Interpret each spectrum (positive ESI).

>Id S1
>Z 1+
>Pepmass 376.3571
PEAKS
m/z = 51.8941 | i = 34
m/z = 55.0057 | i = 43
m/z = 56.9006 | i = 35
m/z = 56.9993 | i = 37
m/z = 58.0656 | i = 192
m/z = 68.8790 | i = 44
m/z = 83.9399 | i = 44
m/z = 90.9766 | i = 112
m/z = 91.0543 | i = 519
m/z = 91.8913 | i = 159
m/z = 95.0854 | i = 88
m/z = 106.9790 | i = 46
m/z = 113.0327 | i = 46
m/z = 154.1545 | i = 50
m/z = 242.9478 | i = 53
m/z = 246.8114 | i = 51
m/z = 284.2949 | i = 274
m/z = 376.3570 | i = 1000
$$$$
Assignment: Formula candidates: C25H46NO+ (score 0.67, explains 44%). Top candidate: [M+H]+ of C25H45NO. If C25H46NO+: fragments: 284.2949 C18H38NO+, 95.0854 C7H11+, 91.0543 C7H7+, 58.0656 C3H8N+. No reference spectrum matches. RT = 284 s

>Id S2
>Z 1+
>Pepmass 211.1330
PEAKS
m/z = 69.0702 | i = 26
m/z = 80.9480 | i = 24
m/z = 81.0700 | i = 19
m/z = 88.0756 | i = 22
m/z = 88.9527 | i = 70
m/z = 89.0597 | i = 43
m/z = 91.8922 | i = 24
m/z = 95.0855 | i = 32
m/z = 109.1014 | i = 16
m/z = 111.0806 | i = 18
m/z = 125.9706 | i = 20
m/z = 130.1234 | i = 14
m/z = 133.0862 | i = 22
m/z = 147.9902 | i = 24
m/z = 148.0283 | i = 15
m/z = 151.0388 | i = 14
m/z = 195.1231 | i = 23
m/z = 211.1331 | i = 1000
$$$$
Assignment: C12H19O3+; most likely C12H18O3 as [M+H]+. No structure assigned. RT = 287 s

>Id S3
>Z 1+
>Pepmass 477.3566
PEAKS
m/z = 64.9777 | i = 76
m/z = 81.0700 | i = 129 | annotation = C6H9+
m/z = 89.0596 | i = 64
m/z = 90.9767 | i = 91
m/z = 95.0855 | i = 63 | annotation = C7H11+
m/z = 99.0804 | i = 46 | annotation = C6H11O+
m/z = 107.0855 | i = 71 | annotation = C8H11+
m/z = 109.1012 | i = 91 | annotation = C8H13+
m/z = 123.1169 | i = 44 | annotation = C9H15+
m/z = 149.0964 | i = 48 | annotation = C10H13O+
m/z = 149.1324 | i = 49 | annotation = C11H17+
m/z = 165.0912 | i = 1000 | annotation = C10H13O2+
m/z = 166.0944 | i = 46
m/z = 177.0915 | i = 49 | annotation = C11H13O2+
m/z = 205.1224 | i = 106 | annotation = C13H17O2+
m/z = 295.0128 | i = 46
m/z = 401.0359 | i = 45
m/z = 411.1327 | i = 51
$$$$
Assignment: C29H49O5+; most likely C29H48O5 as [M+H]+. No structure assigned. Likely class: Prenol lipids. RT = 288 s

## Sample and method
Organism: Homo sapiens
Acquired on: Q Exactive
Preparation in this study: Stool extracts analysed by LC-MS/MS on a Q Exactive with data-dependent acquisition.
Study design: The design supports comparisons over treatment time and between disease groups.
Time: week 1
Clinical group: ulcerative colitis
Material: feces
Study: Untargeted Metabolomics Samples UCSD
Repository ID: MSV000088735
